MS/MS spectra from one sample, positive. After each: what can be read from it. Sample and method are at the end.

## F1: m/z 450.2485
133.064 (4, C9H9O+), 135.044 (100, C8H7O2+), 161.059 (4), 163.075 (4, C10H11O2+), 166.062 (6), 177.091 (3), 181.086 (61, C10H13O3+), 187.075 (4, C12H11O2+), 195.102 (4), 201.091 (7, C13H13O2+), 207.102 (12, C12H15O3+), 233.118 (7), 338.152 (3), 354.146 (8)
What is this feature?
[M+NH4]+ of C24H32O7; best candidate, uncertain: COCC(Cc1ccc2c(c1)OCO2)C(COC)Cc1cc(OC)c(OC)c(OC)c1. Likely class: Dibenzylbutane lignans. Confidence 0.69. Elutes at 8.0 min.
Structure candidates for C24H32O7 [M+NH4]+, most likely first: COCC(Cc1ccc2c(c1)OCO2)C(COC)Cc1cc(OC)c(OC)c(OC)c1 0.69 | none of these 0.31

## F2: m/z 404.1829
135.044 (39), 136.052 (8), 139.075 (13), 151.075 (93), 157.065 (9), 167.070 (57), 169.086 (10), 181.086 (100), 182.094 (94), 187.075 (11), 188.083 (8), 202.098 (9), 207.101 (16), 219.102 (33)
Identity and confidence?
Candidate ion formulas, none certain: C18H31NO7P+ (100% of fragment height). Assuming C18H31NO7P+: fragment formulas: 219.102 C13H15O3+, 207.101 C12H15O3+, 187.075 C12H11O2+, 182.094 C6H17NO3P+, 181.086 C10H13O3+, 169.086 C9H13O3+, 167.070 C9H11O3+, 157.065 C11H9O+, 151.075 C9H11O2+, 139.075 C8H11O2+, 135.044 C8H7O2+. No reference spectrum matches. Elutes at 8.0 min.

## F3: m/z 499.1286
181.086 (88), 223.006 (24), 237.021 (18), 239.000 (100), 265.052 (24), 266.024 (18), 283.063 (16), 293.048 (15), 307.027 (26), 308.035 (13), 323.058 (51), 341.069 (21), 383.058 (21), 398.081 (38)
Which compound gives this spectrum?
Likely metal adduct ion. Confidence 0.56. Elutes at 8.0 min.

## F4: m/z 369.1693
133.064 (13, C9H9O+), 135.044 (100, C8H7O2+), 149.059 (6, C9H9O2+), 151.075 (7, C9H11O2+), 161.059 (11, C10H9O2+), 163.075 (6, C10H11O2+), 166.062 (19, C9H10O3+•), 176.083 (7), 177.091 (8, C11H13O2+), 181.086 (56, C10H13O3+), 187.075 (5, C12H11O2+), 193.086 (6, C11H13O3+), 195.101 (8, C11H15O3+), 207.101 (19, C12H15O3+)
What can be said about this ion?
Tentative composition C22H25O5+. Confidence 0.80. Elutes at 8.0 min.

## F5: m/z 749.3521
133.065 (25, C9H9O+), 135.044 (100, C8H7O2+), 145.065 (5, C10H9O+), 147.080 (7, C10H11O+), 151.075 (86, C9H11O2+), 163.075 (13, C10H11O2+), 165.091 (17, C10H13O2+), 177.091 (56, C11H13O2+), 201.091 (10, C13H13O2+), 203.107 (9, C13H15O2+), 217.123 (8), 309.149 (7, C20H21O3+), 324.136 (16, C20H20O4+•), 339.159 (9, C21H23O4+)
What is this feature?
Tentative composition C42H53O12+. Confidence 0.59. Elutes at 8.0 min.
Structure candidates for C21H26O6 [2M+H]+, most likely first: COc1ccc(CC(CO)C(CO)Cc2ccc3c(c2)OCO3)cc1OC 0.30 | none of these 0.70

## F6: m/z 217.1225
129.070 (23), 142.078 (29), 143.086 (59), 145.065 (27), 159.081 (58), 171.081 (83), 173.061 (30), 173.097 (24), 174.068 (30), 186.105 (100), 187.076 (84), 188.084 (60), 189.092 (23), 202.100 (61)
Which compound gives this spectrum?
The ion is C14H17O2+. A better scan would help confirm this. Elutes at 8.0 min.

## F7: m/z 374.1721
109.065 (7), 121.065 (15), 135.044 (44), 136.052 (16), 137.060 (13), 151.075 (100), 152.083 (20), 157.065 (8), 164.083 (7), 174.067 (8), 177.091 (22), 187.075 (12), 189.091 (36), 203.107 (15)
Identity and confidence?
Low-mass fragments fit 151.075 C9H11O2+, 137.060 C8H9O2+, 121.065 C8H9O+, 109.065 C7H9O+. Candidate ion formulas, none certain: C19H24N3O5+ (100% of fragment height). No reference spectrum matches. Elutes at 8.0 min.

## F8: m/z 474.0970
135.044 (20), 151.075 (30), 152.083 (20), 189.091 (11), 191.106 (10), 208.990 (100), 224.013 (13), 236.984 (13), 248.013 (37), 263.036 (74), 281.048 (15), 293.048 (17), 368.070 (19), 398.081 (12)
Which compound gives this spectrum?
Likely metal adduct ion. Confidence 0.56. Elutes at 8.0 min.

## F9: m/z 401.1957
131.049 (18, C9H7O+), 137.060 (14, C8H9O2+), 151.075 (8, C9H11O2+), 152.079 (6), 163.075 (6, C10H11O2+), 166.063 (5), 181.086 (100, C10H13O3+), 182.090 (37), 183.092 (25)
What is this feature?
Tentative composition C23H29O6+. Confidence 0.59. Elutes at 8.1 min.

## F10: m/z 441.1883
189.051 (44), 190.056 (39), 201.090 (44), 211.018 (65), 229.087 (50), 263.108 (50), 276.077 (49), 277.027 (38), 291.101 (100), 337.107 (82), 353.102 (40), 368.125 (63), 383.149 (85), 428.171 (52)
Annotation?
The ion is C23H30NaO7+. A better scan would help confirm this. Elutes at 8.1 min.

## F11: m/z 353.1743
121.065 (5, C8H9O+), 146.072 (8), 150.067 (7), 151.075 (32, C9H11O2+), 165.091 (100, C10H13O2+), 174.067 (3), 177.091 (68, C11H13O2+), 189.091 (17, C12H13O2+), 201.091 (6, C13H13O2+), 322.156 (5)
Identity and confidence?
Tentative composition C22H25O4+. Confidence 0.82. Elutes at 8.1 min.

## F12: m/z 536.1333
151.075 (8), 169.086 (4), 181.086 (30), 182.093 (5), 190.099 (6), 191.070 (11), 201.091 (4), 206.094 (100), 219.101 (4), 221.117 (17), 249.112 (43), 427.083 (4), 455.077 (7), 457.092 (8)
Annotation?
Low-mass fragments fit 151.075 C9H11O2+. Candidate ion formulas, none certain: C23H26N3O10S+ (100% of fragment height); C31H22NO8+ (94% of fragment height). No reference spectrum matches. Elutes at 8.1 min.

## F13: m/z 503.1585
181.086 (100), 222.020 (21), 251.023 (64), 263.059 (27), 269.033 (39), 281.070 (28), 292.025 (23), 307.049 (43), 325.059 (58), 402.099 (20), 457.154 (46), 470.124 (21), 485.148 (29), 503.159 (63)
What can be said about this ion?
Probably not a sample metabolite as such: calcium adduct ion, CaC16H35N2O11S+. Confidence 0.55. Elutes at 8.1 min.

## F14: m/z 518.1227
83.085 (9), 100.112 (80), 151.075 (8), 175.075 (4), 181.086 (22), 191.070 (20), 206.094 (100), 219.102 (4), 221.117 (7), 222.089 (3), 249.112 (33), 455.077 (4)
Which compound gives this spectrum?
Low-mass fragments fit 151.075 C9H11O2+, 100.112 C6H14N+, 83.085 C6H11+. No confident formula. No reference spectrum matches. Elutes at 8.1 min.

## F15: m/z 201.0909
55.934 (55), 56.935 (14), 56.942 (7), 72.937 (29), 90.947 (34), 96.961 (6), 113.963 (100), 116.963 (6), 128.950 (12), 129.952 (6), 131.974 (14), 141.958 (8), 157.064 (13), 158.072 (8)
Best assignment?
The ion is C13H13O2+. A better scan would help confirm this. Much of the strong signal is not assigned to this ion. Elutes at 8.1 min.

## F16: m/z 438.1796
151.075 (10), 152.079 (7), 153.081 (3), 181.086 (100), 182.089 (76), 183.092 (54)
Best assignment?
Low-mass fragments fit 151.075 C9H11O2+. Candidate ion formulas, none certain: C20H29N3O6P+ (93% of fragment height); C25H25N3NaO3+ (95% of fragment height). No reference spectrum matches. Elutes at 8.1 min.

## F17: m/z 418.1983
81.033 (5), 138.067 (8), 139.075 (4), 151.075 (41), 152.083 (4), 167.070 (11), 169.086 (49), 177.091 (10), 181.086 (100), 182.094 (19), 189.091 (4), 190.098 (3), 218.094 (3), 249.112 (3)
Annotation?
Candidate ion formulas, none certain: C19H33NO7P+ (100% of fragment height); C21H28N3O6+ (100% of fragment height). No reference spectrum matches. Elutes at 8.2 min.

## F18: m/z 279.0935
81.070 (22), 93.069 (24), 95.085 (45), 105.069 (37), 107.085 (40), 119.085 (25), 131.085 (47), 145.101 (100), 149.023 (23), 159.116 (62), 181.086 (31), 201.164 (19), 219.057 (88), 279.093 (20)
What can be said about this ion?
Tentative composition C18H16OP+. The call may need more than this one scan. Elutes at 8.2 min.

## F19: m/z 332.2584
70.065 (10, C4H8N+), 72.080 (6, C4H10N+), 81.070 (8, C6H9+), 93.070 (32, C7H9+), 95.085 (5, C7H11+), 107.085 (20, C8H11+), 109.101 (5, C8H13+), 122.096 (100, C8H12N+), 135.117 (11, C10H15+), 137.120 (39), 138.127 (22, C9H16N+), 145.102 (5), 242.076 (10), 272.237 (9, C19H30N+ (C2H4O2 lost))
Which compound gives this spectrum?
C21H34NO2+; most likely C21H33NO2 as [M+H]+. No structure assigned. Confidence 0.70. Elutes at 8.2 min.

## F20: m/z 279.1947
81.070 (22, C6H9+), 93.070 (26, C7H9+), 95.085 (39, C7H11+), 105.070 (34, C8H9+), 107.085 (38, C8H11+), 117.070 (16, C9H9+), 119.085 (26, C9H11+), 121.101 (15, C9H13+), 131.085 (46, C10H11+), 133.101 (16, C10H13+), 145.101 (100, C11H13+), 159.117 (68, C12H15+), 201.164 (24, C15H21+ (C2H6O3 lost)), 219.057 (19)
Identity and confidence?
Tentative composition C17H27O3+. Confidence 0.63. Elutes at 8.3 min.

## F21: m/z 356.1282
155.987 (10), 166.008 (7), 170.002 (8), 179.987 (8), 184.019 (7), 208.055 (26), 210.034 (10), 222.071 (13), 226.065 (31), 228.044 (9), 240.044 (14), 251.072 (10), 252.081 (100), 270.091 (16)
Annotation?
Candidate ion formulas, none certain: C15H22N3O5S+ (93% of fragment height). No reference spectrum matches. Elutes at 8.3 min.

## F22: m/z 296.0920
181.065 (4), 235.063 (100, C15H9NO2+•), 236.070 (8, C15H10NO2+ (C2H4O2 lost)), 263.057 (33, C16H9NO3+•), 264.065 (7, C16H10NO3+ (CH4O lost)), 266.044 (4, C15H8NO4+ (C2H6 lost)), 280.060 (4, C16H10NO4+ (CH4 lost)), 281.068 (13, C16H11NO4+•), 296.092 (11, C17H14NO4+ (precursor))
Annotation?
Tentatively Piperolactam D, COc1c(OC)c(O)c2c3c(cc4ccccc42)NC(=O)c13 or a related isomer (C17H13NO4, [M+H]+). Confidence 0.61. Elutes at 8.5 min.

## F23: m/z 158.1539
57.070 (100, C4H9+), 74.937 (6), 75.935 (4), 78.997 (18), 97.007 (12), 102.091 (46, C5H12NO+ (C4H8 lost)), 106.992 (5), 158.154 (9, C9H20NO+ (precursor))
Which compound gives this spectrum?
C9H20NO+; most likely C9H19NO as [M+H]+. No structure assigned. A better scan would help confirm this. Confidence 0.89. Elutes at 8.5 min.
Structure candidates for C9H19NO [M+H]+, most likely first: N,N-dibutylformamide, CCCCN(C=O)CCCC 0.34 | none of these 0.66

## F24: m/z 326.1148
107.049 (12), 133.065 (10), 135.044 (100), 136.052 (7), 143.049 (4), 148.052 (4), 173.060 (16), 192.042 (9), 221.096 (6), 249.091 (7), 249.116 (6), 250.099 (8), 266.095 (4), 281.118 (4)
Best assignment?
Probably not a sample metabolite as such: calcium adduct ion, CaC13H22N2O5+. Confidence 0.52. Elutes at 8.5 min.

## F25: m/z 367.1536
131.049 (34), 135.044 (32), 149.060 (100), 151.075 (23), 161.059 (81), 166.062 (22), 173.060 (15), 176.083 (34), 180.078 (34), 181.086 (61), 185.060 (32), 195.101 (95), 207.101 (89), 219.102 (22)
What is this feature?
Candidate ion formulas, none certain: C22H23O5+ (100% of fragment height). Assuming C22H23O5+: peaks explained: 219.102 C13H15O3+, 207.101 C12H15O3+, 195.101 C11H15O3+, 185.060 C12H9O2+, 181.086 C10H13O3+, 173.060 C11H9O2+, 161.059 C10H9O2+, 151.075 C9H11O2+, 149.060 C9H9O2+, 135.044 C8H7O2+, 131.049 C9H7O+. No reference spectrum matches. Elutes at 8.6 min.

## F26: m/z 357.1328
131.049 (21, C9H7O+), 135.044 (100, C8H7O2+), 136.047 (5), 137.059 (20, C8H9O2+), 163.075 (5, C10H11O2+), 231.080 (3)
Identity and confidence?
Tentatively Haplomyrfolin, COc1cc(CC2COC(=O)C2Cc2ccc3c(c2)OCO3)ccc1O or a related isomer (C20H20O6, [M+H]+). Likely class: Furanoid lignans. Confidence 0.52. Elutes at 8.7 min.
Structure candidates for C20H20O6 [M+H]+, most likely first: Haplomyrfolin, COc1cc(CC2COC(=O)C2Cc2ccc3c(c2)OCO3)ccc1O 0.28 | Pluviatolide, COc1cc(CC2C(=O)OCC2Cc2ccc3c(c2)OCO3)ccc1O 0.04 | none of these 0.68

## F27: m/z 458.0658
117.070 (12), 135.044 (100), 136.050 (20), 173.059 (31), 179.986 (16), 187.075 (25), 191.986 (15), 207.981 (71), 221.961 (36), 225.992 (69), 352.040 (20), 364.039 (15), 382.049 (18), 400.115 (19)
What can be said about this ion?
Candidate ion formulas, none certain: C20H16N3O8S+ (92% of fragment height). Assuming C20H16N3O8S+: peaks explained: 382.049 C18H12N3O5S+, 364.039 C18H10N3O4S+, 187.075 C12H11O2+, 173.059 C11H9O2+, 136.050 C6H6N3O+, 135.044 C8H7O2+, 117.070 C9H9+. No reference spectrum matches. Elutes at 8.7 min.

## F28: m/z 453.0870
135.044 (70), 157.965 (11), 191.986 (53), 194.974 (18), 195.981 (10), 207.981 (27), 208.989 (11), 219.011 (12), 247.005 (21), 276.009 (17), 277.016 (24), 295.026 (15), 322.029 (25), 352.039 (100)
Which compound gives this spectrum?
Probably not a sample metabolite as such: iron adduct ion, FeC16H29O9S+. Confidence 0.63. Elutes at 8.7 min.

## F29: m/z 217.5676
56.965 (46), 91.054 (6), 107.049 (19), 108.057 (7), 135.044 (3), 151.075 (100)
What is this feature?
No confident formula. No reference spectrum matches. Elutes at 8.7 min.

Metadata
Source: Piper nigrum
Study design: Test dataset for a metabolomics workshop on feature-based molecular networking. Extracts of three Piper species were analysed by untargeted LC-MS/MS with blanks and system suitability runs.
Method: Orbitrap ID-X, LC-MS/MS
Dataset: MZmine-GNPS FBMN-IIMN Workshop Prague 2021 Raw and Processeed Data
